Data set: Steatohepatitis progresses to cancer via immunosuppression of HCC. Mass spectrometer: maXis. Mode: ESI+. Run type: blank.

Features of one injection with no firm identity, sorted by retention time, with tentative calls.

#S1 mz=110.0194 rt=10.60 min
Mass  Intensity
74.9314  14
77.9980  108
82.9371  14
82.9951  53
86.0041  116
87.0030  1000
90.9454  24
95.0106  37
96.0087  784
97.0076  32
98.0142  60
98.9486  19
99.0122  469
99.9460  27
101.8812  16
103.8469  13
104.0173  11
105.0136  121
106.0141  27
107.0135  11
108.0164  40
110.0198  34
Reads as magnesium adduct ion (MgC2H7O2Na+).

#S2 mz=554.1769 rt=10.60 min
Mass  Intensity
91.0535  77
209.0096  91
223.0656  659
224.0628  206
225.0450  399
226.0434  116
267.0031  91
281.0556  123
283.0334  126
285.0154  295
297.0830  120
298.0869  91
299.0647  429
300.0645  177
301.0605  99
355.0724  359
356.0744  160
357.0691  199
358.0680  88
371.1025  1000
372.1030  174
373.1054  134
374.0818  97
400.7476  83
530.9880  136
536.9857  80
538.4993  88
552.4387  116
Likely siloxane background ion.

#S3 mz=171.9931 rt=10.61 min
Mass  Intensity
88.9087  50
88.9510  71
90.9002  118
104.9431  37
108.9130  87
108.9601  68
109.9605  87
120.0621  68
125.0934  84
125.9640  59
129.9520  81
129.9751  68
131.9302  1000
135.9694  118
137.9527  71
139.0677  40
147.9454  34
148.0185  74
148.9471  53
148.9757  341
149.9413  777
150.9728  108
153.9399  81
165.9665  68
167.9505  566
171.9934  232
Likely inorganic or metal-containing ion.

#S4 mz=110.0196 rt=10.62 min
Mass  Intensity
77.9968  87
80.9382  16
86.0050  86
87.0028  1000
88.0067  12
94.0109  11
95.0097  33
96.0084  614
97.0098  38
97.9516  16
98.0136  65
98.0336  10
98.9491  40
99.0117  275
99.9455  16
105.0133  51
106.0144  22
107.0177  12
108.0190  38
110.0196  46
Reads as magnesium adduct ion (MgC2H7O2Na+).

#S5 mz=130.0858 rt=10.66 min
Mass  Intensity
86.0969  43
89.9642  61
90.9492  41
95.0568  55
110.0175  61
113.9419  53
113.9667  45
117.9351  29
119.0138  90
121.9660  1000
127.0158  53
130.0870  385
Ion formula probably C6H12NO2+. Some main peaks are unassigned, so the spectrum may be mixed.

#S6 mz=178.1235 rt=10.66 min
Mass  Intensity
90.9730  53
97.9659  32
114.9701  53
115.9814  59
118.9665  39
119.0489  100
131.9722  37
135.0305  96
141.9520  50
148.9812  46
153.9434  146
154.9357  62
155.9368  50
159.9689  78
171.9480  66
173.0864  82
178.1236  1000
Precursor loses C3H9N to 119.0489. Composition C11H16NO+; not identified further. A better scan would help confirm this.

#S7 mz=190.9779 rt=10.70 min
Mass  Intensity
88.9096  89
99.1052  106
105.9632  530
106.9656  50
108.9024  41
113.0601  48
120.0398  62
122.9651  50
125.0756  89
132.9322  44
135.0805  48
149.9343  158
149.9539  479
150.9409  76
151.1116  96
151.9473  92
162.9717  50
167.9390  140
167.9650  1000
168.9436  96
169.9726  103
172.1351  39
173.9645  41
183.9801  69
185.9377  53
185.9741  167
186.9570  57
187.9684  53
Likely inorganic or metal-containing ion. A better scan would help confirm this.

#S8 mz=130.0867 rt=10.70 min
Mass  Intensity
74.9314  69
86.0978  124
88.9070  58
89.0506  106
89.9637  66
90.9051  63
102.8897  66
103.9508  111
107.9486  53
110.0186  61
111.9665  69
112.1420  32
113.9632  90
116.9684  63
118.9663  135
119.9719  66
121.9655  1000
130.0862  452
Precursor loses CO2 to 86.0978. Ion formula probably C6H12NO2+. A better scan would help confirm this. Some main peaks are unassigned, so the spectrum may be mixed.

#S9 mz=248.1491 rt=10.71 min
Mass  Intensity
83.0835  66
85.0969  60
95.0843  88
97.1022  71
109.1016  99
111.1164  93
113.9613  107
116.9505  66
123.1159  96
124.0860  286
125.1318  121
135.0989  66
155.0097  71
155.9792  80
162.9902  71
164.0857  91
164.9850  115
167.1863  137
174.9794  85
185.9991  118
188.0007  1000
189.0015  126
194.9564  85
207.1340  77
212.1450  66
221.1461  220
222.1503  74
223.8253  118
Formula: undetermined. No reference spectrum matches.

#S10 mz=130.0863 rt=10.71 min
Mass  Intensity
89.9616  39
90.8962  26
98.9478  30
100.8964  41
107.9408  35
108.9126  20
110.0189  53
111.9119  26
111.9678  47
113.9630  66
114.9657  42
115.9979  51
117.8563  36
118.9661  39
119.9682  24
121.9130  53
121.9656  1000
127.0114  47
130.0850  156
Ion formula probably C6H12NO2+. Some main peaks are unassigned, so the spectrum may be mixed.

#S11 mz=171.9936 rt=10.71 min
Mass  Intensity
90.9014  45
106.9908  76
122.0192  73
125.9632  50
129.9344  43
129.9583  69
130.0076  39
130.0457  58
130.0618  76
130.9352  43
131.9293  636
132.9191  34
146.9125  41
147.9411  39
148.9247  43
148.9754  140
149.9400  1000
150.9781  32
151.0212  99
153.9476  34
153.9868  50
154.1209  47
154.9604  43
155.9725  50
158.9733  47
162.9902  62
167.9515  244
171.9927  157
Likely inorganic or metal-containing ion.

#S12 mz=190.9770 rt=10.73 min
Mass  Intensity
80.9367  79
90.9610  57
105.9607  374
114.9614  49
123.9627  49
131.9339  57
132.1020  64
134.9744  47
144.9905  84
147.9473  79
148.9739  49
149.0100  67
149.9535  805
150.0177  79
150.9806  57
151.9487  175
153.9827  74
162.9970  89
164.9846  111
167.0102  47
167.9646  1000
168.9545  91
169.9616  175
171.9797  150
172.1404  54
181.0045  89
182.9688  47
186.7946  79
Likely inorganic or metal-containing ion.

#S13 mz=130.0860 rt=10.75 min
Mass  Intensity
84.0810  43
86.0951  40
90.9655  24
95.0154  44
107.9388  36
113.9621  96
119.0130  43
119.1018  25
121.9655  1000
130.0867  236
Ion formula probably C6H12NO2+. Some main peaks are unassigned, so the spectrum may be mixed.

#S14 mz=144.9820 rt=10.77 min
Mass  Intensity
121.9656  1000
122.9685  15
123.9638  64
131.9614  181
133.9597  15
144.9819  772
Likely inorganic or metal-containing ion.

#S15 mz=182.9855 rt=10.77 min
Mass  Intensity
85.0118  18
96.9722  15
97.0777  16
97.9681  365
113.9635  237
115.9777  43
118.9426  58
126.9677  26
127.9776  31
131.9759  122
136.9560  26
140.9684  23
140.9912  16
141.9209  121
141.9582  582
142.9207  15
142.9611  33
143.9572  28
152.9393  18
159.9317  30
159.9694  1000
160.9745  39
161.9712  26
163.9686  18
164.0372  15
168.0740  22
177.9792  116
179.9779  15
Likely inorganic or metal-containing ion.
